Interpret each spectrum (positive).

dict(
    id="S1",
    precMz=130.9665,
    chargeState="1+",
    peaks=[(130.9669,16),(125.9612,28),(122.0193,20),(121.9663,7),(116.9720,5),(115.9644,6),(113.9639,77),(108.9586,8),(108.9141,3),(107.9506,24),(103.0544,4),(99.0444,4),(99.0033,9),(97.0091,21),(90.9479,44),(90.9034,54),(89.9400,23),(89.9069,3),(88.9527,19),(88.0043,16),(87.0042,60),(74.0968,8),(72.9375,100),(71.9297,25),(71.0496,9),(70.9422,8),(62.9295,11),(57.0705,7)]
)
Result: Probably not a sample metabolite as such: iron adduct ion, FeC2H5NO2+. Estimated probability 0.97. tR 5.0 min.

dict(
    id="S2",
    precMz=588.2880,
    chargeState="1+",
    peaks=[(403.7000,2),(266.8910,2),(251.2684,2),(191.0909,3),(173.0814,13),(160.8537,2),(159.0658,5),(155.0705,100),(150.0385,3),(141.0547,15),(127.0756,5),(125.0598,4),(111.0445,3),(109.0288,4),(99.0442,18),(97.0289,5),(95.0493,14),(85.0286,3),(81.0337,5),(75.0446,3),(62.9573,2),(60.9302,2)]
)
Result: Ion formula probably C24H46NO15+. Estimated probability 0.67. tR 5.1 min.
Peak formulas, by exact mass: 173.0814 = C8H13O4+ | 159.0658 = C7H11O4+ | 155.0705 = C8H11O3+ | 141.0547 = C7H9O3+ | 127.0756 = C7H11O2+ | 99.0442 = C5H7O2+ | 97.0289 = C5H5O2+ | 95.0493 = C6H7O+ | 81.0337 = C5H5O+

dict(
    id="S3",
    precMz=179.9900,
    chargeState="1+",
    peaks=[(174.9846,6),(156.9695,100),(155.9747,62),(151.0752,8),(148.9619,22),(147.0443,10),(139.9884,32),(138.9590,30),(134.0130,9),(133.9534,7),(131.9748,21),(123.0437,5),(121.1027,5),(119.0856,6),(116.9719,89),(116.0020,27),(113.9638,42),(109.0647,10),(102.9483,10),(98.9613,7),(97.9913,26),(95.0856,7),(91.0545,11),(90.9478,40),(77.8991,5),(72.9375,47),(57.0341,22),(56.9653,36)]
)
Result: Reads as inorganic or metal-containing ion. Estimated probability 0.80. tR 5.1 min.

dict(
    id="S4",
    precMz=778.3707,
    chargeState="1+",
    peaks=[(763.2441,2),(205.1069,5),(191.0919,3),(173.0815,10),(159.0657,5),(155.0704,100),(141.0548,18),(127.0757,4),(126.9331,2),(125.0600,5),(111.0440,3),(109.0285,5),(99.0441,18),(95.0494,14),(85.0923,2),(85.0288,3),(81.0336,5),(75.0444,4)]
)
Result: Ion formula probably C32H60NO20+. Estimated probability 0.66. tR 5.1 min.
Peak formulas, by exact mass: 205.1069 = C9H17O5+ | 173.0815 = C8H13O4+ | 159.0657 = C7H11O4+ | 155.0704 = C8H11O3+ | 141.0548 = C7H9O3+ | 125.0600 = C7H9O2+ | 109.0285 = C6H5O2+ | 99.0441 = C5H7O2+ | 95.0494 = C6H7O+ | 81.0336 = C5H5O+

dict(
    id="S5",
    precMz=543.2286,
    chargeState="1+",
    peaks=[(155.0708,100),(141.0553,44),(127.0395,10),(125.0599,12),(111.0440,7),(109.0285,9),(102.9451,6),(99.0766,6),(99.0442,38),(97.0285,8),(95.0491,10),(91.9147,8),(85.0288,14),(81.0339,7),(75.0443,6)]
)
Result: Ion formula probably C22H39O15+. Another ion of the same compound would help confirm this. Estimated probability 0.75. tR 5.1 min.
Peak formulas, by exact mass: 155.0708 = C8H11O3+ | 141.0553 = C7H9O3+ | 127.0395 = C6H7O3+ | 125.0599 = C7H9O2+ | 111.0440 = C6H7O2+ | 109.0285 = C6H5O2+ | 99.0442 = C5H7O2+ | 97.0285 = C5H5O2+ | 95.0491 = C6H7O+ | 85.0288 = C4H5O2+ | 81.0339 = C5H5O+ | 75.0443 = C3H7O2+

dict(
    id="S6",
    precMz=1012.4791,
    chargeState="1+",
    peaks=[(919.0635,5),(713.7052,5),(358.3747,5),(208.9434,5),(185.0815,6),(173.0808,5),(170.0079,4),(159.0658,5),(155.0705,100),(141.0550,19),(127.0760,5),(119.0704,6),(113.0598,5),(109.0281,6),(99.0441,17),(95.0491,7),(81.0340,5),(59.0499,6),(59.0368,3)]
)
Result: Small ions: 155.0705 C8H11O3+, 141.0550 C7H9O3+, 119.0704 C5H11O3+, 99.0441 C5H7O2+, 95.0491 C6H7O+, 59.0499 C3H7O+. Formula: undetermined. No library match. tR 5.1 min.

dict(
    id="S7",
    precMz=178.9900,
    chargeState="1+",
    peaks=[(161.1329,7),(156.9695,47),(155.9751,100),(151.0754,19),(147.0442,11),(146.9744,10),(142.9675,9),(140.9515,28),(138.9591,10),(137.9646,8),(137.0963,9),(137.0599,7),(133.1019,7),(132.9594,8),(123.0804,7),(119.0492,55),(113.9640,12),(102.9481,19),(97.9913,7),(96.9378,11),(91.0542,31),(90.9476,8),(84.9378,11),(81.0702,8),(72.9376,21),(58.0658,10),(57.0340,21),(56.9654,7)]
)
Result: Probably not a sample metabolite as such: iron adduct ion, FeC6H7N2O+. Estimated probability 0.97. tR 5.1 min.

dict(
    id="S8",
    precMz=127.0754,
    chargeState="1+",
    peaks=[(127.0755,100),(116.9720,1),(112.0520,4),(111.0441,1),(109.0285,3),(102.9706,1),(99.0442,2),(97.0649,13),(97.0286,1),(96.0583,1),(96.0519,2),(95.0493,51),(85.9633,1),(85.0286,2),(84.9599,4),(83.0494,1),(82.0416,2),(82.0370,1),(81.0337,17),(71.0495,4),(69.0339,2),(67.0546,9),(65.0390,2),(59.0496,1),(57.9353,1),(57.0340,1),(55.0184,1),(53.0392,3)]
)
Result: Ion C7H11O2+, likely [M+H]+ of C7H10O2; structure open. Estimated probability 0.75. tR 5.1 min.
Peak formulas, by exact mass: 127.0755 = precursor | 97.0649 = C6H9O+ loss of CH2O | 95.0493 = C6H7O+ loss of CH4O | 81.0337 = C5H5O+ loss of C2H6O | 71.0495 = C4H7O+ loss of C3H4O | 69.0339 = C4H5O+ loss of C3H6O | 67.0546 = C5H7+ loss of C2H4O2 | 65.0390 = C5H5+ loss of C2H6O2 | 53.0392 = C4H5+ loss of C3H6O2

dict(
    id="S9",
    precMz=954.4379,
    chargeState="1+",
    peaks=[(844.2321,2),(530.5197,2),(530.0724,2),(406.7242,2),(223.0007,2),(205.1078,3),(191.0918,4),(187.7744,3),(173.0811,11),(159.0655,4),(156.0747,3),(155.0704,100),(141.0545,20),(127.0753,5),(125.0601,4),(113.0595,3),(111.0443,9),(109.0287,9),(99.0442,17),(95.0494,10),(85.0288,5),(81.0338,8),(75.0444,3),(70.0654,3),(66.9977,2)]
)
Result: Small ions: 155.0704 C8H11O3+, 111.0443 C6H7O2+, 109.0287 C6H5O2+, 99.0442 C5H7O2+, 95.0494 C6H7O+, 81.0338 C5H5O+. Formula: undetermined. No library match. tR 5.1 min.

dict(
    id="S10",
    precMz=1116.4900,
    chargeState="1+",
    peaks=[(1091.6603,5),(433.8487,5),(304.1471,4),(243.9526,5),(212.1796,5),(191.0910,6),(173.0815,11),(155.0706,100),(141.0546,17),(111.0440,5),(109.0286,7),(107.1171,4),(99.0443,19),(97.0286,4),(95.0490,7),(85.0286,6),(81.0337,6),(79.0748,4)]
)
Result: Small ions: 155.0706 C8H11O3+, 141.0546 C7H9O3+, 109.0286 C6H5O2+, 99.0443 C5H7O2+, 85.0286 C4H5O2+, 81.0337 C5H5O+. Formula: undetermined. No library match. tR 5.1 min.

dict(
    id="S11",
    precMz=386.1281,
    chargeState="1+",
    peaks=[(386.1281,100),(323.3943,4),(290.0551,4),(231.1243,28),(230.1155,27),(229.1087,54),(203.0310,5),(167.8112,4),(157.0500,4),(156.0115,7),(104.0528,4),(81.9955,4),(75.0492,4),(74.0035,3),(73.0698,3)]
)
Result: Ion C18H20N5O3S+, likely [M+H]+ of C18H19N5O3S; structure open. Estimated probability 0.88. tR 5.1 min.
Ranked candidates for C18H19N5O3S [M+H]+: Nc1ccc(S(=O)(=O)Nc2nc3ccccc3nc2N2CCOCC2)cc1 (26%) | other (74%)
Peak formulas, by exact mass: 386.1281 = precursor | 231.1243 = C12H15N4O+ loss of C6H5NO2S | 229.1087 = C12H13N4O+ loss of C6H7NO2S | 156.0115 = C6H6NO2S+ | 104.0528 = C4H10NS+

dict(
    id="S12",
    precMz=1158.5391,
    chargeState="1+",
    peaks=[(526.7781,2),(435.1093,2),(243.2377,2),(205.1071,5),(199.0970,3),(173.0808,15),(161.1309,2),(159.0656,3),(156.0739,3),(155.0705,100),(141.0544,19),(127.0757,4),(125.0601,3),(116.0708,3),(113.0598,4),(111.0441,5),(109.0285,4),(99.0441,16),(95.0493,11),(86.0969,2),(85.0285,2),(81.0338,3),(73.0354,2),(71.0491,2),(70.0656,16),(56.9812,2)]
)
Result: Ion formula probably C48H88NO30+. Estimated probability 0.58. tR 5.1 min.
Ranked candidates for C48H84O30 [M+NH4]+: COCC1OC2OC3C(COC)OC(OC4C(COC)OC(OC5C(COC)OC(OC6C(COC)OC(OC7C(COC)OC(OC1C(O)C2OC)C(OC)C7O)C(OC)C6O)C(OC)C5O)C(OC)C4O)C(OC)C3O (30%) | COC1C2OC(CO)C(OC3OC(CO)C(OC4OC(CO)C(OC5OC(CO)C(OC6OC(CO)C(OC7OC(CO)C(O2)C(OC)C7OC)C(OC)C6OC)C(OC)C5OC)C(OC)C4OC)C(OC)C3OC)C1OC (8%) | other (62%)
Peak formulas, by exact mass: 205.1071 = C9H17O5+ | 173.0808 = C8H13O4+ | 155.0705 = C8H11O3+ | 141.0544 = C7H9O3+ | 127.0757 = C7H11O2+ | 113.0598 = C6H9O2+ | 111.0441 = C6H7O2+ | 99.0441 = C5H7O2+ | 95.0493 = C6H7O+

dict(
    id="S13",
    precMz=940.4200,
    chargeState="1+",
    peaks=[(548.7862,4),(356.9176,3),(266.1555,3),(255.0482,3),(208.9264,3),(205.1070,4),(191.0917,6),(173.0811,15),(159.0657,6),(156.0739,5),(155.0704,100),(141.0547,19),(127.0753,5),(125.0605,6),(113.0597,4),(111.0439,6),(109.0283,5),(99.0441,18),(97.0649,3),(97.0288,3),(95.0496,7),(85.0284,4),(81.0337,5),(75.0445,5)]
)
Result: Small ions: 159.0657 C7H11O4+, 155.0704 C8H11O3+, 141.0547 C7H9O3+, 125.0605 C7H9O2+, 99.0441 C5H7O2+, 95.0496 C6H7O+, 75.0445 C3H7O2+. Formula: undetermined. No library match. tR 5.2 min.

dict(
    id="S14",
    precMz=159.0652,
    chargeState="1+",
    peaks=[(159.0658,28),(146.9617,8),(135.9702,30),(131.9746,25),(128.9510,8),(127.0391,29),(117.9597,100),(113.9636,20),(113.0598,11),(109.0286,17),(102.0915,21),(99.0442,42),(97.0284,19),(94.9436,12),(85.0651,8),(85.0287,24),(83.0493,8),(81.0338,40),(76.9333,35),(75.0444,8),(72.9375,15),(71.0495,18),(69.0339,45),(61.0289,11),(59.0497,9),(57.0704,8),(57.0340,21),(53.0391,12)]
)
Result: Ion C7H11O4+, likely [M+H]+ of C7H10O4; structure open. Estimated probability 0.75. tR 5.2 min.
Peak formulas, by exact mass: 159.0658 = precursor | 127.0391 = C6H7O3+ loss of CH4O | 113.0598 = C6H9O2+ loss of CH2O2 | 109.0286 = C6H5O2+ loss of CH6O2 | 99.0442 = C5H7O2+ loss of C2H4O2 | 97.0284 = C5H5O2+ loss of C2H6O2 | 85.0651 = C5H9O+ loss of C2H2O3 | 85.0287 = C4H5O2+ loss of C3H6O2 | 83.0493 = C5H7O+ loss of C2H4O3 | 81.0338 = C5H5O+ loss of C2H6O3 | 75.0444 = C3H7O2+ loss of C4H4O2 | 71.0495 = C4H7O+ loss of C3H4O3 | 69.0339 = C4H5O+ loss of C3H6O3 | 61.0289 = C2H5O2+ loss of C5H6O2 | 59.0497 = C3H7O+ loss of C4H4O3 | 57.0704 = C4H9+ loss of C3H2O4 | 57.0340 = C3H5O+ loss of C4H6O3 | 53.0391 = C4H5+ loss of C3H6O4

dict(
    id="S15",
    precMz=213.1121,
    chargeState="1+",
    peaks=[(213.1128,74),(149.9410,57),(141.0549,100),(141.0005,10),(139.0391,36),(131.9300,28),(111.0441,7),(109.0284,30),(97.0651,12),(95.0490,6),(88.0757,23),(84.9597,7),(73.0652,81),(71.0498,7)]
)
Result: Ion C11H17O4+, likely [M+H]+ of C11H16O4; structure open. This scan alone may not settle the call. Estimated probability 0.78. tR 5.2 min.
Peak formulas, by exact mass: 213.1128 = precursor | 141.0549 = C7H9O3+ loss of C4H8O | 139.0391 = C7H7O3+ loss of C4H10O | 111.0441 = C6H7O2+ loss of C5H10O2 | 109.0284 = C6H5O2+ loss of C5H12O2 | 97.0651 = C6H9O+ loss of C5H8O3 | 95.0490 = C6H7O+ loss of C5H10O3 | 73.0652 = C4H9O+ loss of C7H8O3 | 71.0498 = C4H7O+ loss of C7H10O3

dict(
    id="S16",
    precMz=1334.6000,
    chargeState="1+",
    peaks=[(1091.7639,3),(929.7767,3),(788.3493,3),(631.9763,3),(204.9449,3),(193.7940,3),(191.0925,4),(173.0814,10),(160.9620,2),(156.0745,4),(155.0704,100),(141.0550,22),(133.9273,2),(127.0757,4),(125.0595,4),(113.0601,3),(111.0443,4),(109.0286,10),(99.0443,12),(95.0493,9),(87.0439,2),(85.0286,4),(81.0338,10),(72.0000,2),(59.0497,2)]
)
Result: Small ions: 155.0704 C8H11O3+, 141.0550 C7H9O3+, 109.0286 C6H5O2+, 99.0443 C5H7O2+, 95.0493 C6H7O+, 81.0338 C5H5O+. Formula: undetermined. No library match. tR 5.2 min.

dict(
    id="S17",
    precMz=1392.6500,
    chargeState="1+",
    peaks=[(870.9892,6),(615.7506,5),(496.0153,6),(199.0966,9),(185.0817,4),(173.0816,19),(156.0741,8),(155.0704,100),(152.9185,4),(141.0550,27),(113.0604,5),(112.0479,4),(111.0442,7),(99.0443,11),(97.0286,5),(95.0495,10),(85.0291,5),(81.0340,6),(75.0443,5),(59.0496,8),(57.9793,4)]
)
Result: Small ions: 155.0704 C8H11O3+, 141.0550 C7H9O3+, 111.0442 C6H7O2+, 99.0443 C5H7O2+, 95.0495 C6H7O+, 81.0340 C5H5O+, 59.0496 C3H7O+. Formula: undetermined. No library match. tR 5.2 min.

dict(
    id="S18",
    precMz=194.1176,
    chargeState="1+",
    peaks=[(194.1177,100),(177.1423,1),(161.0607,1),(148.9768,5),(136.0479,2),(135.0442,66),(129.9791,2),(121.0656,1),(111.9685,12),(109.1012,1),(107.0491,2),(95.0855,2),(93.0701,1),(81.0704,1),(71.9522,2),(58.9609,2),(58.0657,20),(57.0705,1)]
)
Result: Tentatively (4-carboxyphenyl)methyl-trimethylazanium, C[N+](C)(C)Cc1ccc(C(=O)O)cc1 (C11H16NO2, [M]+). Estimated probability 0.57. tR 5.2 min.
Ranked candidates for C11H16NO2 [M]+: (4-carboxyphenyl)methyl-trimethylazanium, C[N+](C)(C)Cc1ccc(C(=O)O)cc1 (57%) | (3-carboxyphenyl)methyl-trimethylazanium, C[N+](C)(C)Cc1cccc(C(=O)O)c1 (6%) | other (37%)
Peak formulas, by exact mass: 194.1177 = precursor | 135.0442 = C8H7O2+ loss of C3H9N | 58.0657 = C3H8N+ loss of C8H8O2

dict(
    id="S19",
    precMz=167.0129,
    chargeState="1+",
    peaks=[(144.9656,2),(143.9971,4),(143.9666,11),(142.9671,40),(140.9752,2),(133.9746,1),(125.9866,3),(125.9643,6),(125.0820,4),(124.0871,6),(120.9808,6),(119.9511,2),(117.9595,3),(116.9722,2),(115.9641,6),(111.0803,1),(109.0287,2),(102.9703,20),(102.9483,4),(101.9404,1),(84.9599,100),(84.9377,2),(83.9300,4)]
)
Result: Reads as inorganic or metal-containing ion. Estimated probability 0.80. tR 5.2 min.

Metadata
Source: Homo sapiens
Acquired on: Q Exactive
Preparation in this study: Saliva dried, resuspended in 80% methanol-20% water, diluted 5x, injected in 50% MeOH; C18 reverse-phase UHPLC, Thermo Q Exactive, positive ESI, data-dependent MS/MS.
Material: saliva
Time: 12:00 h
Extract: 80% methanol
Title: SEED - Saliva Dataset
Tags: saliva, human, SEED
